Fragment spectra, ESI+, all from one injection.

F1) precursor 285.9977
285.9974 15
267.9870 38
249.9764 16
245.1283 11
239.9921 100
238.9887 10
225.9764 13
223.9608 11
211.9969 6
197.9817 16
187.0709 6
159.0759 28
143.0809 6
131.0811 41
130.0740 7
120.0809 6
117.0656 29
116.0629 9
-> Losses from the precursor: H2O to 267.9870, 2 H2O to 249.9764, CH2O2 to 239.9921, C2H4O2 to 225.9764. Eluted at 5.5 min.

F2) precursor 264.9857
264.9857 6 C12H10BrO2+ (precursor)
246.9752 5 C12H8BrO+
236.9907 50 C11H10BrO+
223.0839 10
222.9754 5 C10H8BrO+
220.9594 8 C10H6BrO+
219.0780 5
194.9804 5 C9H8Br+
191.0467 21
181.0262 5
163.0154 100
158.0725 24 C11H10O+•
135.0206 8
130.0778 47 C10H10+•
129.0699 15 C10H9+
116.0623 28 C9H8+•
111.0443 5 C6H7O2+
97.9918 6
-> Tentative composition C12H10BrO2+. Eluted at 5.6 min.

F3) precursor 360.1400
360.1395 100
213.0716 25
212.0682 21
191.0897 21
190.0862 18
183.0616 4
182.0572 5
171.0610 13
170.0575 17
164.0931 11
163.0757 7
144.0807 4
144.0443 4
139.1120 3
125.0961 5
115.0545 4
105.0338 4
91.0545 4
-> Low-mass fragments fit 144.0807 C10H10N+, 115.0545 C9H7+, 91.0545 C7H7+. Tentative formulas, best first: C14H22N3O8+ 0.22. Eluted at 5.6 min.

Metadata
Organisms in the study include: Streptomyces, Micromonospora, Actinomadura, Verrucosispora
Mass spectrometer: Q Exactive
Run details: material: bacterial culture crude extract; strain: PTE-031; medium: medium A1; method: Q Exactive, C18, positive mode; extract: ethyl acetate; time: 7 days
Data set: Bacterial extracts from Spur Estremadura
